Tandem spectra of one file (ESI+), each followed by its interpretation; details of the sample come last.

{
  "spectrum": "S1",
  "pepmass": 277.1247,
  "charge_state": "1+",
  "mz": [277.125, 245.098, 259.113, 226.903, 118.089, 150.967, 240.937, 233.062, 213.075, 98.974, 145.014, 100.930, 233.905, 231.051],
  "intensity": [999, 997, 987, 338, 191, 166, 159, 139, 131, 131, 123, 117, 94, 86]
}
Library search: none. Formula: undetermined. Precursor loses H2O to 259.113, CH4O to 245.098. RT 4.9 min.

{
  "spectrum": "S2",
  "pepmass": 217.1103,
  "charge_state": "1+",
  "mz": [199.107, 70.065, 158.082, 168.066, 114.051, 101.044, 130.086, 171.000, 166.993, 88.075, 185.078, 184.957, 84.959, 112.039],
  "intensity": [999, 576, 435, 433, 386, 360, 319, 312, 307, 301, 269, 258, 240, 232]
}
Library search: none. Formula: undetermined. RT 4.5 min.

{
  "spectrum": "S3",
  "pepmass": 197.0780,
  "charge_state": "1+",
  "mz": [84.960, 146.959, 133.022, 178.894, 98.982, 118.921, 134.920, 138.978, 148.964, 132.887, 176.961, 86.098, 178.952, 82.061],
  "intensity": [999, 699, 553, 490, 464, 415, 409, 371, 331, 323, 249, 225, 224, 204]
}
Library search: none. Formula: undetermined. RT 5.5 min.

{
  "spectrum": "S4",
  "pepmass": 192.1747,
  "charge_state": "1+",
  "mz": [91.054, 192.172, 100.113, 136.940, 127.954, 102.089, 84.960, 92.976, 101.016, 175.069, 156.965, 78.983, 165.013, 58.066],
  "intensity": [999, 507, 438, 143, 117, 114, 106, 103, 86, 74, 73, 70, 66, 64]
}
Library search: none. Tentative formulas, best first: C13H22N+, score 0.53. Top candidate: [M+H]+ of C13H21N. If C13H22N+: peaks explained: 100.113 C6H14N+, 91.054 C7H7+, 58.066 C3H8N+. RT 5.2 min.

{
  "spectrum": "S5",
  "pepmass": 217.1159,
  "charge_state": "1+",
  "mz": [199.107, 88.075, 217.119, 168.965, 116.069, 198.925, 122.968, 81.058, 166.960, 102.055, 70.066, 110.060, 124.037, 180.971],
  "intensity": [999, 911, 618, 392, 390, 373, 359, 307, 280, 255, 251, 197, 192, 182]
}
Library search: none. Formula: undetermined. RT 4.6 min.

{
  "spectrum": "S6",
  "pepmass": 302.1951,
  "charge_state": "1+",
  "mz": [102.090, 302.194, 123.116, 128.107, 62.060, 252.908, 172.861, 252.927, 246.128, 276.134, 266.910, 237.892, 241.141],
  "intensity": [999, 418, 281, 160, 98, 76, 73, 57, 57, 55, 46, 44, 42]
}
Ion C15H28NO5+, likely [M+H]+ of C15H27NO5; structure open. Estimated probability 0.79. RT 4.6 min.
Possible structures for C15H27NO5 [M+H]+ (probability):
CC1(C)CC(OC(=O)CCC(=O)O)CC(C)(C)N1CCO (15%)
CCON1C(C)(C)CC(OC(=O)CCC(=O)O)CC1(C)C (4%)
other (81%)
Assigned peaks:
302.194 C15H28NO5+ precursor
241.141 C13H21O4+ (C2H7NO lost)
128.107 C7H14NO+ (C8H14O4 lost)
123.116 C9H15+ (C6H13NO5 lost)
102.090 C5H12NO+
62.060 C2H8NO+

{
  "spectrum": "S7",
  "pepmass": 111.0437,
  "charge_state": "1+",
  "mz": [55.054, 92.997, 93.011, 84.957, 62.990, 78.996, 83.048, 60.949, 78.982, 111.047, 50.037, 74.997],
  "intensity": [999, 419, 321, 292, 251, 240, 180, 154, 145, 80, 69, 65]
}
Ion formula probably C6H7O2+. Some main peaks are unassigned, so the spectrum may be mixed. RT 5.5 min.

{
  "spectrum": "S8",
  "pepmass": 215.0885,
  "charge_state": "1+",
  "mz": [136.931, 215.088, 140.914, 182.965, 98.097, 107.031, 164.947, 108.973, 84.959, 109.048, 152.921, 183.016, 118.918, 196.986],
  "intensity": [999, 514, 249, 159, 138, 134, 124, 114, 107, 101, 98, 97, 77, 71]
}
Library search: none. Formula: undetermined. RT 5.0 min.

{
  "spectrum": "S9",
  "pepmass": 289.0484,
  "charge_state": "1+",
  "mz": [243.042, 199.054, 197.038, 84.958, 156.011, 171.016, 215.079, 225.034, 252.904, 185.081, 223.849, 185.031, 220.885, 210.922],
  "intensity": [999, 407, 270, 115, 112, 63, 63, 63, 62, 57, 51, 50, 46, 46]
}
Ion C10H13N2O6S+, likely [M+H]+ of C10H12N2O6S; structure open. Estimated probability 0.79. RT 5.5 min.
Assigned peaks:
243.042 C9H11N2O4S+ (CH2O2 lost)
199.054 C8H11N2O2S+ (C2H2O4 lost)
197.038 C8H9N2O2S+ (C2H4O4 lost)
185.081 C9H13O4+ (CN2O2S lost)
156.011 C6H6NO2S+ (C4H7NO4 lost)

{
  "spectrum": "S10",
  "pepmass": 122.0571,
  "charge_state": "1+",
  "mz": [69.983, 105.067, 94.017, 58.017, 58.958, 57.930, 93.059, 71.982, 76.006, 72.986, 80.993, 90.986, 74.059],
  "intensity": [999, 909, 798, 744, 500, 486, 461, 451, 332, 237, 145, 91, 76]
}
Ion formula probably C5H9NNaO+. Another ion of the same compound would help confirm this. Some main peaks are unassigned, so the spectrum may be mixed. RT 4.5 min.

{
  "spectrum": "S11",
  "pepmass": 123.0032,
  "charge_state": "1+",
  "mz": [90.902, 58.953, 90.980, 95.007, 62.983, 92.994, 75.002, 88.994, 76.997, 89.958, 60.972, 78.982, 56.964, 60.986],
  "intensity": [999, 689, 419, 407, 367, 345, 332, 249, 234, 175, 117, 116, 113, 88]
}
Reads as inorganic or metal-containing ion. This scan alone may not settle the call. Estimated probability 0.76. RT 4.7 min.

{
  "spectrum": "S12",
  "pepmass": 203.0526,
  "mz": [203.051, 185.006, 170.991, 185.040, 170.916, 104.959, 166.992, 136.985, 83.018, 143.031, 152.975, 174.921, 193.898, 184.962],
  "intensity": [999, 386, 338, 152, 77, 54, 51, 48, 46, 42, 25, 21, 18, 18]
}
Ion formula C6H12NaO6+; adduct and structure open. This scan alone may not settle the call. RT 4.5 min.

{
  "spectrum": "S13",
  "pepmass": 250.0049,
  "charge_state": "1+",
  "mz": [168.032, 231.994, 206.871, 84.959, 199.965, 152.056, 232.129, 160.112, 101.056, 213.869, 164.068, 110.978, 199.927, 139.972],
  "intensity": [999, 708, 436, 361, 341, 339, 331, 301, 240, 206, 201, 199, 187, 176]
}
Ion formula probably C4H12NO7S2+. Some main peaks are unassigned, so the spectrum may be mixed. RT 5.1 min.

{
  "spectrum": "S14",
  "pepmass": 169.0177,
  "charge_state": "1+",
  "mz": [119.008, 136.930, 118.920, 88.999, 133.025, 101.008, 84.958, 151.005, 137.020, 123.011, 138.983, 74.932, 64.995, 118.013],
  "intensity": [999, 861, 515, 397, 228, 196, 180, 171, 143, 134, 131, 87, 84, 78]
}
Reads as calcium adduct ion (CaC3H12NO2Cl+). Estimated probability 0.57. RT 5.4 min.

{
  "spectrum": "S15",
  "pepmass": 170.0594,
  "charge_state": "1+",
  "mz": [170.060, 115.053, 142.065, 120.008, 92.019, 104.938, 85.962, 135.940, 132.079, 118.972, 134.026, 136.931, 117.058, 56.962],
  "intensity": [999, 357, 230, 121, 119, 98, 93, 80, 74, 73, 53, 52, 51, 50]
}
Ion formula probably C11H8NO+. RT 5.6 min.

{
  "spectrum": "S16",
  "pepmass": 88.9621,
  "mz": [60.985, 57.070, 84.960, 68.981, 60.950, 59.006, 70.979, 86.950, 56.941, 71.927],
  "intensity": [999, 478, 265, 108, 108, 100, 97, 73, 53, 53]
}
Reads as inorganic or metal-containing ion. Estimated probability 0.80. RT 4.5 min.

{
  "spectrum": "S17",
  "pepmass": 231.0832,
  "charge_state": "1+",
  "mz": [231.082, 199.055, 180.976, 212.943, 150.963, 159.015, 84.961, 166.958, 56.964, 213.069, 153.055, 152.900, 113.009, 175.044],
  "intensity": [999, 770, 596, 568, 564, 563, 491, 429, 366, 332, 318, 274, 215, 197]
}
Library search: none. Formula: undetermined. RT 4.9 min.

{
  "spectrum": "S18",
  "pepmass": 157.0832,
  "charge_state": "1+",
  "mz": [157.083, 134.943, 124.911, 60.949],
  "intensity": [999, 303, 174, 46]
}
Ion formula C6H14NaO3+; adduct and structure open. Another ion of the same compound would help confirm this. RT 5.2 min.

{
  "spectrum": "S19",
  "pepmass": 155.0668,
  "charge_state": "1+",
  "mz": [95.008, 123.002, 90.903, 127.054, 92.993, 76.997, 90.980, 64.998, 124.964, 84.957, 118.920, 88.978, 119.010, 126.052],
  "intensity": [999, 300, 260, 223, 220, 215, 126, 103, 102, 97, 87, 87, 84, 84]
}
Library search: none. Formula: undetermined. RT 5.6 min.

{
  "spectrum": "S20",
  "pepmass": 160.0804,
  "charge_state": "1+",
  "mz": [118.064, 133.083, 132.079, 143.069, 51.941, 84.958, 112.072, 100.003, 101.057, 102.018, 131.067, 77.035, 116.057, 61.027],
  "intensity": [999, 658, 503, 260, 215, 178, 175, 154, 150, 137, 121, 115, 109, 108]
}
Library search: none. Formula: undetermined. RT 5.6 min.

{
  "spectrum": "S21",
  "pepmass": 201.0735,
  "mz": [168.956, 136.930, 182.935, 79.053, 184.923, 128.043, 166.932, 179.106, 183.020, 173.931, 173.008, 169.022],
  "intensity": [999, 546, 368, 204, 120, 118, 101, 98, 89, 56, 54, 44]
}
Reads as inorganic or metal-containing ion. This scan alone may not settle the call. Estimated probability 0.70. RT 5.0 min.

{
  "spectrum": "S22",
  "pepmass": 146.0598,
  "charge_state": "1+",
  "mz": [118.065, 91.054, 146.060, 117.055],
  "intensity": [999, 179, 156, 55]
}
Ion formula C9H8NO+; adduct and structure open. This scan alone may not settle the call. Estimated probability 0.98. RT 5.5 min.
Assigned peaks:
146.060 C9H8NO+ precursor
118.065 C8H8N+ (CO lost)
91.054 C7H7+ (C2HNO lost)

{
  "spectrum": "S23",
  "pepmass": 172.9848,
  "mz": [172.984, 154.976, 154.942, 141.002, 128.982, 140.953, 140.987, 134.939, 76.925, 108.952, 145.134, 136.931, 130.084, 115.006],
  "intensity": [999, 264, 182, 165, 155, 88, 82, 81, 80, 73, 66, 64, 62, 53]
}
Reads as inorganic or metal-containing ion. This scan alone may not settle the call. Estimated probability 0.78. RT 4.9 min.

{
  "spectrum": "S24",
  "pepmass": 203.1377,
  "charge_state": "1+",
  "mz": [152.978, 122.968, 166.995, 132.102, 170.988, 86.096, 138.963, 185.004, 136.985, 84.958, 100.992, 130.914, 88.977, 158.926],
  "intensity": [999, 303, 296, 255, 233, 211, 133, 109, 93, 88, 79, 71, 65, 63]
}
Ion formula C9H19N2O3+; adduct and structure open. This scan alone may not settle the call. Some main peaks are unassigned, so the spectrum may be mixed. RT 4.6 min.

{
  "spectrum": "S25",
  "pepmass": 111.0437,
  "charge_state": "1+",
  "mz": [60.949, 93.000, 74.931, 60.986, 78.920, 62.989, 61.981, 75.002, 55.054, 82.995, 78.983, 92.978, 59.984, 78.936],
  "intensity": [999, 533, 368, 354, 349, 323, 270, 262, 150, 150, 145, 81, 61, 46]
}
Ion formula probably C6H7O2+. Some main peaks are unassigned, so the spectrum may be mixed. RT 5.0 min.

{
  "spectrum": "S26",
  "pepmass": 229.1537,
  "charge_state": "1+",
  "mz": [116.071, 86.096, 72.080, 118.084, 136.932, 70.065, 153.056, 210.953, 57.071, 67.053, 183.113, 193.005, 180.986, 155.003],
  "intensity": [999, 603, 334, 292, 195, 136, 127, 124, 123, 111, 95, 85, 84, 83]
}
Ion formula C11H21N2O3+; adduct and structure open. This scan alone may not settle the call. RT 5.5 min.

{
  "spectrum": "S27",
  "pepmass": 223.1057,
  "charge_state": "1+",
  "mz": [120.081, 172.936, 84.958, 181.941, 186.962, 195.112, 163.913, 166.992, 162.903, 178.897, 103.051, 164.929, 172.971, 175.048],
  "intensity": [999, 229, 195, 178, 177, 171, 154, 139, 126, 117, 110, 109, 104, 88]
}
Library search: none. Formula: undetermined. Precursor loses CO to 195.112. RT 4.7 min.

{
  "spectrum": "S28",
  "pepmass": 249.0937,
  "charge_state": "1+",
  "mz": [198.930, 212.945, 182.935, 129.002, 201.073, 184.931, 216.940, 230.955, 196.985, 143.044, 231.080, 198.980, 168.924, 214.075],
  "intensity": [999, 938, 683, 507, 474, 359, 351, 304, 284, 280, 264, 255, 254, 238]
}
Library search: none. Formula: undetermined. RT 5.0 min.

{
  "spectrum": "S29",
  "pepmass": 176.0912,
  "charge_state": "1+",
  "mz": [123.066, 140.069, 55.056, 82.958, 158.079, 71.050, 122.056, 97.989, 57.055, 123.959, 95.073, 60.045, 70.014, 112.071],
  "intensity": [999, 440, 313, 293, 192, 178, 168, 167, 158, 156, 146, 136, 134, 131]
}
Ion C7H14NO4+, likely [M+H]+ of C7H13NO4; structure open. Estimated probability 0.90. RT 4.5 min.
Possible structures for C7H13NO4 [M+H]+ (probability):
Calistegin B2, OC1C2CCC(O)(N2)C(O)C1O (34%)
Calystegine B1, OC1CC2(O)NC1CC(O)C2O (7%)
other (59%)
Assigned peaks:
140.069 C7H10NO2+ (2 H2O lost)
123.066 C7H9NO+•
71.050 C4H7O+ (C3H7NO3 lost)
60.045 C2H6NO+ (C5H8O3 lost)

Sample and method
Species: Mus musculus
Mass spectrometer: 6545 Q-TOF LC/MS
Extract: chloroform-methanol-water (1:3:1)
Health: ARDS model
Latitude and longitude as deposited: 40.00 N, 83.02 W
Material: bronchoalveolar lavage fluid
Treatment: sham (no EV treatment)
Project: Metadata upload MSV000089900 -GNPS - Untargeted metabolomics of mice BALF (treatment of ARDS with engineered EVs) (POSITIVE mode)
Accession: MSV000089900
